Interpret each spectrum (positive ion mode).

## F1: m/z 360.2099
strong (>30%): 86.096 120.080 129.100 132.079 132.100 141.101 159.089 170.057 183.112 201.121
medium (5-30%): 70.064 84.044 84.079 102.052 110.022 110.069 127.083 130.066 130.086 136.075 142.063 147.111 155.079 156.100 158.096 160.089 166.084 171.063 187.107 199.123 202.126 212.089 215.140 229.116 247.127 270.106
Tentatively Asp-Ile-Leu, CCC(C)C(NC(=O)C(N)CC(=O)O)C(=O)NC(CC(C)C)C(=O)O or a related isomer (C16H29N3O6, [M+H]+). Elutes at 3.1 min.
Ranked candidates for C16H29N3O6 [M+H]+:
- Leu-Asp-Leu, CC(C)CC(N)C(=O)NC(CC(=O)O)C(=O)NC(CC(C)C)C(=O)O (9%)
- Leu-Asp-Ile, CCC(C)C(NC(=O)C(CC(=O)O)NC(=O)C(N)CC(C)C)C(=O)O (6%)
- Asp-Leu-Leu, CC(C)CC(NC(=O)C(CC(C)C)NC(=O)C(N)CC(=O)O)C(=O)O (5%)
- Ile-Asp-Ile, CCC(C)C(N)C(=O)NC(CC(=O)O)C(=O)NC(C(=O)O)C(C)CC (5%)
- Asp-Ile-Leu, CCC(C)C(NC(=O)C(N)CC(=O)O)C(=O)NC(CC(C)C)C(=O)O (4%)
- not listed (71%)
Peak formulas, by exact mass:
- 270.106: C13H18O6+•
- 247.127: C10H19N2O5+ (C6H11NO lost)
- 229.116: C10H17N2O4+ (C6H13NO2 lost)
- 215.140: C15H19O+ (CH11N3O5 lost)
- 212.089: C10H14NO4+ (C6H16N2O2 lost)
- 201.121: C9H17N2O3+ (C7H13NO3 lost)
- 187.107: C8H15N2O3+ (C8H15NO3 lost)
- 183.112: C9H15N2O2+ (C7H15NO4 lost)
- 170.057: C8H10O4+•
- 166.084: C9H12NO2+ (C7H18N2O4 lost)
- 159.089: C10H11N2+
- 156.100: C8H14NO2+
- 155.079: C7H11N2O2+
- 147.111: C6H15N2O2+
- 142.063: C10H8N+
- 141.101: C7H13N2O+
- 136.075: C8H10NO+
- 132.100: C6H14NO2+
- 132.079: C9H10N+
- 110.069: C5H8N3+
- 110.022: C5H4NO2+
- 86.096: C5H12N+
- 84.079: C5H10N+
- 84.044: C4H6NO+
- 70.064: C4H8N+

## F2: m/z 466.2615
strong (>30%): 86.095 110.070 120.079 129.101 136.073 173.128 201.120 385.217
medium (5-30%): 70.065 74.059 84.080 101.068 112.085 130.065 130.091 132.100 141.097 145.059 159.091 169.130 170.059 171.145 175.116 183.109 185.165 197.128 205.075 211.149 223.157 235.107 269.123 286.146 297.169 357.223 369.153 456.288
Fragments with one fitting formula: 86.095 C5H12N+, 84.080 C5H10N+, 74.059 C3H8NO+, 70.065 C4H8N+. Possible markers: 86.095 (leucine or isoleucine immonium), 70.065 (proline immonium). No formula scored well. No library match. Elutes at 3.2 min.

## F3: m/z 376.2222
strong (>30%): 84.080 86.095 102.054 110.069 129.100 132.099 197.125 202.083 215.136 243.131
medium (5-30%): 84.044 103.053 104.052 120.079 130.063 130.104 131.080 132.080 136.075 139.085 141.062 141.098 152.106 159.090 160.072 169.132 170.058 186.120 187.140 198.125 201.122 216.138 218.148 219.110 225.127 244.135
Composition C17H34N3O4S+; not identified further. This scan alone may not settle the call. Elutes at 3.2 min.
Peak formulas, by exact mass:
- 243.131: C11H19N2O4+ (C6H15NS lost)
- 225.127: C13H21OS+ (C4H13N3O3 lost)
- 218.148: C9H20N3O3+ (C8H14OS lost)
- 215.136: C10H19N2O3+ (C7H15NOS lost)
- 202.083: C12H12NO2+ (C5H22N2O2S lost)
- 201.122: C9H17N2O3+ (C8H17NOS lost)
- 198.125: C14H16N+ (C3H18N2O4S lost)
- 197.125: C10H17N2O2+ (C7H17NO2S lost)
- 186.120: C8H16N3O2+ (C9H18O2S lost)
- 169.132: C9H17N2O+
- 159.090: C10H11N2+
- 139.085: C7H11N2O+
- 136.075: C8H10NO+
- 132.080: C9H10N+
- 131.080: C5H11N2O2+
- 130.063: C9H8N+
- 110.069: C5H8N3+
- 104.052: C4H10NS+
- 103.053: C8H7+
- 102.054: C4H8NO2+
- 86.095: C5H12N+
- 84.080: C5H10N+
- 84.044: C4H6NO+

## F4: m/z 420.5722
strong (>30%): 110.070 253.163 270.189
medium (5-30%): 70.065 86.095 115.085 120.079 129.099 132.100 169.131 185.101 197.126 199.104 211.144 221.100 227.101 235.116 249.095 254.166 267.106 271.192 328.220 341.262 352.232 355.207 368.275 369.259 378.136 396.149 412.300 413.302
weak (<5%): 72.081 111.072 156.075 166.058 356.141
Fragments with one fitting formula: 115.085 C5H11N2O+, 110.070 C5H8N3+, 86.095 C5H12N+, 70.065 C4H8N+. Possible markers: 110.070 (histidine immonium). No formula scored well. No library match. Elutes at 3.3 min.

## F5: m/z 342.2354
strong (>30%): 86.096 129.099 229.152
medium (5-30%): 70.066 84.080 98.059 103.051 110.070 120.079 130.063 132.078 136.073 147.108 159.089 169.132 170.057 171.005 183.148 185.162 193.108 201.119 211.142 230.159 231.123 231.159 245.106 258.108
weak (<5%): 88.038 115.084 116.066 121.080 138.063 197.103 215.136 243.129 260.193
Tentatively Leu-Pro-Ile, CCC(C)C(NC(=O)C1CCCN1C(=O)C(N)CC(C)C)C(=O)O or a related isomer (C17H31N3O4, [M+H]+). Elutes at 3.2 min.
Ranked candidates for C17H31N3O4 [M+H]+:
- diprotin A, CCC(C)C(N)C(=O)N1CCCC1C(=O)NC(C(=O)O)C(C)CC (20%)
- Leu-Pro-Ile, CCC(C)C(NC(=O)C1CCCN1C(=O)C(N)CC(C)C)C(=O)O (6%)
- Ile-Pro-Leu, CCC(C)C(N)C(=O)N1CCCC1C(=O)NC(CC(C)C)C(=O)O (5%)
- Leu-Pro-Leu, CC(C)CC(N)C(=O)N1CCCC1C(=O)NC(CC(C)C)C(=O)O (4%)
- not listed (65%)
Peak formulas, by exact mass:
- 229.152: C11H21N2O3+ (C6H11NO lost)
- 215.136: C10H19N2O3+ (C7H13NO lost)
- 211.142: C11H19N2O2+ (C6H13NO2 lost)
- 185.162: C10H21N2O+ (C7H11NO3 lost)
- 183.148: C10H19N2O+ (C7H13NO3 lost)
- 170.057: C11H8NO+ (C6H24N2O3 lost)
- 169.132: C9H17N2O+ (C8H15NO3 lost)
- 159.089: C10H11N2+ (C7H21NO4 lost)
- 132.078: C9H10N+
- 130.063: C9H8N+
- 110.070: C5H8N3+
- 98.059: C5H8NO+
- 88.038: C3H6NO2+
- 86.096: C5H12N+
- 84.080: C5H10N+

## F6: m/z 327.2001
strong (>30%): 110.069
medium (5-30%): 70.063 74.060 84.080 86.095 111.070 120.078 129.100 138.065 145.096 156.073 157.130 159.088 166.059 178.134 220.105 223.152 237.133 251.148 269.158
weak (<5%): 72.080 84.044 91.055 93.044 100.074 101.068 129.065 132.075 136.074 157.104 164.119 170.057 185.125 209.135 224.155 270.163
Fragments with one fitting formula: 110.069 C5H8N3+, 86.095 C5H12N+, 84.080 C5H10N+, 74.060 C3H8NO+, 70.063 C4H8N+. Possible markers: 110.069 (histidine immonium). Formula candidates: C15H27N4O4+ (79% of fragment height). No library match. Elutes at 3.3 min.

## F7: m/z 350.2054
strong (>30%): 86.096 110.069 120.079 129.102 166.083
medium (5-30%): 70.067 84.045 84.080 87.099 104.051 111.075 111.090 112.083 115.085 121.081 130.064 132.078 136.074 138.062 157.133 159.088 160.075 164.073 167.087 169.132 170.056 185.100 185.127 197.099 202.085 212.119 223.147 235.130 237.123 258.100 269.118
Tentatively Leu-Ala-Phe, CC(C)CC(N)C(=O)NC(C)C(=O)NC(Cc1ccccc1)C(=O)O or a related isomer (C18H27N3O4, [M+H]+). Elutes at 3.2 min.
Ranked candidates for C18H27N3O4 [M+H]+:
- Leu-Ala-Phe, CC(C)CC(N)C(=O)NC(C)C(=O)NC(Cc1ccccc1)C(=O)O (10%)
- Ala-Leu-Phe, CC(C)CC(NC(=O)C(C)N)C(=O)NC(Cc1ccccc1)C(=O)O (4%)
- Ala-Ile-Phe, CCC(C)C(NC(=O)C(C)N)C(=O)NC(Cc1ccccc1)C(=O)O (3%)
- not listed (83%)
Peak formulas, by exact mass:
- 237.123: C15H15N3+•
- 235.130: C14H19O3+ (C4H9N3O lost)
- 223.147: C17H19+ (CH9N3O4 lost)
- 202.085: C12H12NO2+ (C6H16N2O2 lost)
- 185.127: C9H17N2O2+ (C9H11NO2 lost)
- 169.132: C9H17N2O+ (C9H11NO3 lost)
- 157.133: C8H17N2O+ (C10H11NO3 lost)
- 136.074: C8H10NO+
- 130.064: C9H8N+
- 115.085: C5H11N2O+
- 111.090: C6H11N2+
- 110.069: C5H8N3+
- 86.096: C5H12N+
- 84.080: C5H10N+

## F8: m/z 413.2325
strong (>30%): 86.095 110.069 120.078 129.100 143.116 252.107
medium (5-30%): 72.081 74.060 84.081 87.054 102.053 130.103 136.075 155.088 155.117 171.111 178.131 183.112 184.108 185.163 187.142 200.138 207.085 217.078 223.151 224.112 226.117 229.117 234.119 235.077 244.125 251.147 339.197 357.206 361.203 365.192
Fragments with one fitting formula: 155.117 C8H15N2O+, 136.075 C8H10NO+, 110.069 C5H8N3+, 102.053 C4H8NO2+, 87.054 C3H7N2O+, 86.095 C5H12N+, 84.081 C5H10N+, 74.060 C3H8NO+, 72.081 C4H10N+. Possible markers: 136.075 (tyrosine immonium), 110.069 (histidine immonium), 86.095 (leucine or isoleucine immonium). No formula scored well. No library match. Elutes at 3.2 min.

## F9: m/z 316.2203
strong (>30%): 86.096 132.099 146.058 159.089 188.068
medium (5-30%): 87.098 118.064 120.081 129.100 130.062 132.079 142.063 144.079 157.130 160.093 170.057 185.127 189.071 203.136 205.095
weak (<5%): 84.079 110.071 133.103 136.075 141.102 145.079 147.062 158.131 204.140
Likely formula C15H29N3O4 ([M+H]+, ion C15H30N3O4+). Elutes at 3.2 min.

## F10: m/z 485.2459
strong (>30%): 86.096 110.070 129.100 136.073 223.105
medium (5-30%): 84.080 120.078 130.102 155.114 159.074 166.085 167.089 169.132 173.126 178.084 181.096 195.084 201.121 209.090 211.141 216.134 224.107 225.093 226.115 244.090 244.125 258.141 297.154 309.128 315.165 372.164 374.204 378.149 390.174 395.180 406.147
Fragments with one fitting formula: 86.096 C5H12N+, 84.080 C5H10N+. Possible markers: 86.096 (leucine or isoleucine immonium), 84.080 (lysine or pipecolate immonium). No formula scored well. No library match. Elutes at 3.1 min.

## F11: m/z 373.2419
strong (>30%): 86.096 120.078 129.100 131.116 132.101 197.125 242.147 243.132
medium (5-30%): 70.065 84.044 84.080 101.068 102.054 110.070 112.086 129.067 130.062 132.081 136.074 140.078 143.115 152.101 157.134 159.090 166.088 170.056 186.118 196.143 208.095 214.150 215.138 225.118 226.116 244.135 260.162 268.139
Likely formula C17H32N4O5 ([M+H]+, ion C17H33N4O5+). Elutes at 3.2 min.
Peak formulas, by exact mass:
- 268.139: C13H20N2O4+•
- 260.162: C16H22NO2+ (CH11N3O3 lost)
- 243.132: C11H19N2O4+ (C6H14N2O lost)
- 242.147: C11H20N3O3+ (C6H13NO2 lost)
- 226.116: C10H16N3O3+ (C7H17NO2 lost)
- 225.118: C6H17N4O5+ (C11H16 lost)
- 215.138: C10H19N2O3+ (C7H14N2O2 lost)
- 196.143: C10H18N3O+ (C7H15NO4 lost)
- 159.090: C10H11N2+
- 152.101: C4H14N3O3+
- 136.074: C8H10NO+
- 132.101: C6H14NO2+
- 131.116: C6H15N2O+
- 112.086: C5H10N3+
- 110.070: C5H8N3+
- 102.054: C4H8NO2+
- 86.096: C5H12N+
- 84.080: C5H10N+
- 84.044: C4H6NO+
- 70.065: C4H8N+

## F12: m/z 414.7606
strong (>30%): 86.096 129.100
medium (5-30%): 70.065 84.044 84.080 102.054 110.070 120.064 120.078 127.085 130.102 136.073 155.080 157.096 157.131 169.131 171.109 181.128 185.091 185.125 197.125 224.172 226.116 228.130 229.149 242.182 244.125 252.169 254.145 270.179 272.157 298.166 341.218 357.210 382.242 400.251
Fragments with one fitting formula: 120.064 C4H10NO3+, 102.054 C4H8NO2+, 86.096 C5H12N+, 84.080 C5H10N+, 84.044 C4H6NO+. Possible markers: 86.096 (leucine or isoleucine immonium), 84.080 (lysine or pipecolate immonium). No formula scored well. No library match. Elutes at 3.1 min.

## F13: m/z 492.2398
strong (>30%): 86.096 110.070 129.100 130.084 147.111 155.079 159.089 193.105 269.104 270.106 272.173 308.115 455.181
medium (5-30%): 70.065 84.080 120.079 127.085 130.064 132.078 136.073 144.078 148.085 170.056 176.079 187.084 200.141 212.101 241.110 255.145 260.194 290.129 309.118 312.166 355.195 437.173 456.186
Fragments with one fitting formula: 147.111 C6H15N2O2+, 130.064 C9H8N+, 86.096 C5H12N+, 84.080 C5H10N+, 70.065 C4H8N+. Possible markers: 130.064 (indole methylene), 86.096 (leucine or isoleucine immonium), 84.080 (lysine or pipecolate immonium). No formula scored well. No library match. Elutes at 3.2 min.

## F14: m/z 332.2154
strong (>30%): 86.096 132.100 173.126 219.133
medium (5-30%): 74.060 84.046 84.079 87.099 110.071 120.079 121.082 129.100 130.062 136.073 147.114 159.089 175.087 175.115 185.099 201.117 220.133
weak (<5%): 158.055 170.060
Tentatively Leu-Ser-Ile, CCC(C)C(NC(=O)C(CO)NC(=O)C(N)CC(C)C)C(=O)O or a related isomer (C15H29N3O5, [M+H]+). Elutes at 3.1 min.
Ranked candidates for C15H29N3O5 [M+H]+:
- Ile-Ser-Ile, CCC(C)C(N)C(=O)NC(CO)C(=O)NC(C(=O)O)C(C)CC (11%)
- Leu-Ser-Leu, CC(C)CC(N)C(=O)NC(CO)C(=O)NC(CC(C)C)C(=O)O (6%)
- Ile-Ser-Leu, CCC(C)C(N)C(=O)NC(CO)C(=O)NC(CC(C)C)C(=O)O (4%)
- Leu-Ser-Ile, CCC(C)C(NC(=O)C(CO)NC(=O)C(N)CC(C)C)C(=O)O (4%)
- not listed (75%)
Peak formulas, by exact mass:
- 219.133: C9H19N2O4+ (C6H11NO lost)
- 173.126: C8H17N2O2+ (C7H13NO3 lost)
- 159.089: C10H11N2+ (C5H19NO5 lost)
- 158.055: C5H8N3O3+ (C10H22O2 lost)
- 132.100: C6H14NO2+
- 110.071: C5H8N3+
- 86.096: C5H12N+
- 84.079: C5H10N+
- 74.060: C3H8NO+

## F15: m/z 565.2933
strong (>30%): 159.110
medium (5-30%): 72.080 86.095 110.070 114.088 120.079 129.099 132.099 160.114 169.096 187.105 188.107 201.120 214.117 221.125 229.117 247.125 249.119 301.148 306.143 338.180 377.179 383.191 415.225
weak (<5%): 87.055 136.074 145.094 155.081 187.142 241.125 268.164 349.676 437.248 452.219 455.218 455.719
Likely formula C26H40N6O8 ([M+H]+, ion C26H41N6O8+). Likely class: Polypeptides. This scan alone may not settle the call. Elutes at 3.1 min.
Peak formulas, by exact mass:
- 455.218: C19H31N6O7+ (C7H10O lost)
- 415.225: C17H31N6O6+ (C9H10O2 lost)
- 383.191: C22H27N2O4+ (C4H14N4O4 lost)
- 377.179: C18H25N4O5+ (C8H16N2O3 lost)
- 301.148: C12H21N4O5+
- 268.164: C13H22N3O3+
- 241.125: C9H21O7+
- 229.117: C11H13N6+
- 214.117: C9H16N3O3+
- 201.120: C9H17N2O3+
- 187.105: C8H15N2O3+
- 169.096: C8H13N2O2+
- 159.110: C7H15N2O2+
- 136.074: C8H10NO+
- 110.070: C5H8N3+
- 86.095: C5H12N+
- 72.080: C4H10N+

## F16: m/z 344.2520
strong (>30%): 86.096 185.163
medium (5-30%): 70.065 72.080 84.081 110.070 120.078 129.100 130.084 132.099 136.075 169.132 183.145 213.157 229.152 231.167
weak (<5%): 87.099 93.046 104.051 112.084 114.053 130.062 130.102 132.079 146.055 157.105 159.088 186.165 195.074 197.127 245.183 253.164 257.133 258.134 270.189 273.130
Tentatively Val-Leu-Ile, CCC(C)C(NC(=O)C(CC(C)C)NC(=O)C(N)C(C)C)C(=O)O or a related isomer (C17H33N3O4, [M+H]+). Likely class: Polypeptides. Elutes at 3.2 min.
Ranked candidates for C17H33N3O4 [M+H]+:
- Val-Ile-Ile, CCC(C)C(NC(=O)C(NC(=O)C(N)C(C)C)C(C)CC)C(=O)O (6%)
- Val-Ile-Leu, CCC(C)C(NC(=O)C(N)C(C)C)C(=O)NC(CC(C)C)C(=O)O (4%)
- Val-Leu-Ile, CCC(C)C(NC(=O)C(CC(C)C)NC(=O)C(N)C(C)C)C(=O)O (3%)
- not listed (87%)
Peak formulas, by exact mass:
- 231.167: C11H23N2O3+ (C6H11NO lost)
- 229.152: C11H21N2O3+ (C6H13NO lost)
- 213.157: C11H21N2O2+ (C6H13NO2 lost)
- 185.163: C10H21N2O+ (C7H13NO3 lost)
- 169.132: C9H17N2O+ (C8H17NO3 lost)
- 136.075: C8H10NO+
- 130.084: C6H12NO2+
- 110.070: C5H8N3+
- 86.096: C5H12N+
- 84.081: C5H10N+
- 72.080: C4H10N+
- 70.065: C4H8N+

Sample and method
Source: Mus musculus
MS platform: impact
Sample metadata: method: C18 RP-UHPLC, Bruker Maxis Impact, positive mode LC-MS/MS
Keywords: GNPS, Metabolomics, mus musculus
